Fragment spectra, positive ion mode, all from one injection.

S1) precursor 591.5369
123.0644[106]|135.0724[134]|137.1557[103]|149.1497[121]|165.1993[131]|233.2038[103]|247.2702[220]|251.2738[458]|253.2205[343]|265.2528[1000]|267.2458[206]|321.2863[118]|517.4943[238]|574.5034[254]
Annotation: Composition C38H71O4+; not identified further. RT 1314 s.

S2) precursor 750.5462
184.0742[1000] [C5H15NO4P+]|185.0777[267]|186.0786[101]|359.2595[100] [C23H35O3+]|392.2949[32]
Annotation: Best ion formula, uncertain: C43H77NO7P+. RT 1258 s.

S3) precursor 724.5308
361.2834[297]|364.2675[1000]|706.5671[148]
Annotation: Composition C41H75NO7P+; not identified further. RT 1223 s.

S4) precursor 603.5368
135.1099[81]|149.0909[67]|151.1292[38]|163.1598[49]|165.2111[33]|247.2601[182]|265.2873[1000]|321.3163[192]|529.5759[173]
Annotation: Composition C39H71O4+; not identified further. This scan alone may not settle the call. RT 1266 s.

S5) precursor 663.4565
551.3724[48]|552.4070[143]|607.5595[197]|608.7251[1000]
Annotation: Composition C42H64O4P+; not identified further. This scan alone may not settle the call. Much of the strong signal is not assigned to this ion. RT 1279 s.

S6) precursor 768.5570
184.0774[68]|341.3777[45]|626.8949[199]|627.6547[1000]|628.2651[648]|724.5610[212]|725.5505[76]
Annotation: Best ion formula, uncertain: C43H79NO8P+. This scan alone may not settle the call. Much of the strong signal is not assigned to this ion. RT 1270 s.

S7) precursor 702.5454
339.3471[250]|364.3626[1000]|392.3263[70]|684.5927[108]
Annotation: Best ion formula, uncertain: C39H77NO7P+. This scan alone may not settle the call. Much of the strong signal is not assigned to this ion. RT 1318 s.

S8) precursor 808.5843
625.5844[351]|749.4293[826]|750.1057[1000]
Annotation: Composition C44H84NNaO8P+; not identified further. This scan alone may not settle the call. Much of the strong signal is not assigned to this ion. RT 1245 s.

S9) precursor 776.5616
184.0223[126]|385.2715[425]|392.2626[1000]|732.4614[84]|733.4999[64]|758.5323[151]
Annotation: Best ion formula, uncertain: C45H79NO7P+. This scan alone may not settle the call. RT 1307 s.

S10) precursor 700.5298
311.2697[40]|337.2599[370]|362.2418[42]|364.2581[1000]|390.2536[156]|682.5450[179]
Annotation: Composition C39H75NO7P+; not identified further. This scan alone may not settle the call. RT 1242 s.

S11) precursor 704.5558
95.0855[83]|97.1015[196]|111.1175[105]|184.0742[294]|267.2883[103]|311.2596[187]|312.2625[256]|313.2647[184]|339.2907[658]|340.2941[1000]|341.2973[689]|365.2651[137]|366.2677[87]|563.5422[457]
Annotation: Fragments with one fitting formula: 111.1175 C8H15+, 97.1015 C7H13+, 95.0855 C7H11+. No formula scored well. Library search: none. RT 1324 s.

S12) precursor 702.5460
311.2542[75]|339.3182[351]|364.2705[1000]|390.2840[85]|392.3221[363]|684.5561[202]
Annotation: Composition C39H77NO7P+; not identified further. This scan alone may not settle the call. RT 1327 s.

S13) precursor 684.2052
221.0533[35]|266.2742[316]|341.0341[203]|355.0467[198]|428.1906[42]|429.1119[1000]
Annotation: Reads as siloxane background ion. This scan alone may not settle the call. RT 1317 s.

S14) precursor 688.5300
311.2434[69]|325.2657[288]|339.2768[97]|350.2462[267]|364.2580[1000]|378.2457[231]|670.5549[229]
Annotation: Best ion formula, uncertain: C38H75NO7P+. This scan alone may not settle the call. RT 1268 s.

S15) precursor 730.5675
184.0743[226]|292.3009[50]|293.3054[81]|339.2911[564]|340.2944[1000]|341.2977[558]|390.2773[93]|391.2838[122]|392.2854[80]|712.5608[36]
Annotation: Best ion formula, uncertain: C41H79NO7P+. What was isolated is the M+2 isotope of that ion. RT 1320 s.

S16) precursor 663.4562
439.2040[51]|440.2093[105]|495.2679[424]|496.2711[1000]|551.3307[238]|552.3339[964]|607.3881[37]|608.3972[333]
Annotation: [M+H]+ of C42H63O4P, probably Tris(2,4-di-tert-butylphenyl)phosphate, CC(C)(C)c1ccc(OP(=O)(Oc2ccc(C(C)(C)C)cc2C(C)(C)C)Oc2ccc(C(C)(C)C)cc2C(C)(C)C)c(C(C)(C)C)c1. RT 1287 s.

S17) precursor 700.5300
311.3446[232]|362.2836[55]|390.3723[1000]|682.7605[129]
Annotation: Best ion formula, uncertain: C39H75NO7P+. This scan alone may not settle the call. RT 1226 s.

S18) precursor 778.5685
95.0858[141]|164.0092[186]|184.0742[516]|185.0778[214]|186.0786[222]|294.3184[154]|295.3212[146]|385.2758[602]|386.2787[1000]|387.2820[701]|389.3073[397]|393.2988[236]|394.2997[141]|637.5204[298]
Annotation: Best ion formula, uncertain: C45H79NO7P+. What was isolated is the M+2 isotope of that ion. RT 1298 s.

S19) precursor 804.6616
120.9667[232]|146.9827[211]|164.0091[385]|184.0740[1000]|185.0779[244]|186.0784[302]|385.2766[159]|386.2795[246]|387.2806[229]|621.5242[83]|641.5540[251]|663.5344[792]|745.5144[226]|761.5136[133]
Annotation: No formula scored well. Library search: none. RT 1303 s.

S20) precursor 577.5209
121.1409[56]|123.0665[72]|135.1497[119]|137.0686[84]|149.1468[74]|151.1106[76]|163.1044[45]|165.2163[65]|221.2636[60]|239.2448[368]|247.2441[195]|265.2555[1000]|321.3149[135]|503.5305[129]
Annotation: Best ion formula, uncertain: C37H69O4+. This scan alone may not settle the call. Much of the strong signal is not assigned to this ion. RT 1259 s.

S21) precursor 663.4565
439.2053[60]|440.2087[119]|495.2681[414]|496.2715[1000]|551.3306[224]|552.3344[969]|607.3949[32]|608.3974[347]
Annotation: [M+H]+ of C42H63O4P, probably Tris(2,4-di-tert-butylphenyl)phosphate, CC(C)(C)c1ccc(OP(=O)(Oc2ccc(C(C)(C)C)cc2C(C)(C)C)Oc2ccc(C(C)(C)C)cc2C(C)(C)C)c(C(C)(C)C)c1. RT 1279 s.

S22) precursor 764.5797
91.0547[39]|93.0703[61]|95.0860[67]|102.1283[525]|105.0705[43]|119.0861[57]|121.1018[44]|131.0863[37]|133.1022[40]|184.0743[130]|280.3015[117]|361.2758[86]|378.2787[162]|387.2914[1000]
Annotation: Fragments with one fitting formula: 119.0861 C9H11+, 102.1283 C6H16N+, 95.0860 C7H11+, 93.0703 C7H9+. No formula scored well. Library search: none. RT 1279 s.

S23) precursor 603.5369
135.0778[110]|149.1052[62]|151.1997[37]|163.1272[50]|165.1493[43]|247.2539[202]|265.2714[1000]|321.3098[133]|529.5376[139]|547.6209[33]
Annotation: Composition C39H71O4+; not identified further. This scan alone may not settle the call. Much of the strong signal is not assigned to this ion. RT 1276 s.

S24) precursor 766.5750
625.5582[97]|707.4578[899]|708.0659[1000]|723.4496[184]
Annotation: Best ion formula, uncertain: C44H81NO7P+. This scan alone may not settle the call. Much of the strong signal is not assigned to this ion. RT 1290 s.

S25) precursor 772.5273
120.9667[213]|145.9984[41] [C2H6NNaO3P+]|164.0092[250] [C2H8NNaO4P+]|184.0742[1000]|279.2697[72] [C19H35O+]|463.2244[31]|489.2400[88] [C25H39NaO6P+]|609.5271[40] [C41H69O3+ (loss of C2H7NNaO4P)]|631.5092[152]|729.4865[159] [C41H71NaO7P+ (loss of C2H5N)]
Annotation: Best ion formula, uncertain: C43H76NNaO7P+. RT 1227 s.

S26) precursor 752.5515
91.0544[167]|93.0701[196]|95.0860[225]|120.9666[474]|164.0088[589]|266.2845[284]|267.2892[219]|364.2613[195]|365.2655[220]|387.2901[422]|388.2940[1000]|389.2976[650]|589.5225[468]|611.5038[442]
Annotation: Fragments with one fitting formula: 95.0860 C7H11+, 93.0701 C7H9+, 91.0544 C7H7+. Often a marker: 91.0544 (benzyl or tropylium); isomers are possible. No formula scored well. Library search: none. RT 1225 s.

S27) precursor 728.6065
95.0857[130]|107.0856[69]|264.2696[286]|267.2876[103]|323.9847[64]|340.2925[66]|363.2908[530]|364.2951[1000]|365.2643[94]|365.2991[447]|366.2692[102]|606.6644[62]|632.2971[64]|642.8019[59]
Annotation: Best ion formula, uncertain: C42H82NO8+. RT 1271 s.

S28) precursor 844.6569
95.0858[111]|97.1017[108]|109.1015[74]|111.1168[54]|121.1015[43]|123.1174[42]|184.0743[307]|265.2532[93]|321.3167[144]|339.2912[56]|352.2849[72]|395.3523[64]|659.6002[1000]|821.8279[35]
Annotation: Fragments with one fitting formula: 109.1015 C8H13+, 97.1017 C7H13+, 95.0858 C7H11+. No formula scored well. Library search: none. RT 1255 s.

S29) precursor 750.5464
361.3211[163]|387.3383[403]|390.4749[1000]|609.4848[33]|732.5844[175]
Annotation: Best ion formula, uncertain: C43H77NO7P+. Much of the strong signal is not assigned to this ion. RT 1222 s.

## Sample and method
Organism: Homo sapiens
Instrument: LTQ Orbitrap Velos
Preparation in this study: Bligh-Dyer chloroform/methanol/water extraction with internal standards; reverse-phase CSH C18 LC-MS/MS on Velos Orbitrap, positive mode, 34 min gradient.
Treatment: viral protein orf6 plasmid
Time: 48 h
Strain: HEK293T
Material: cells
Data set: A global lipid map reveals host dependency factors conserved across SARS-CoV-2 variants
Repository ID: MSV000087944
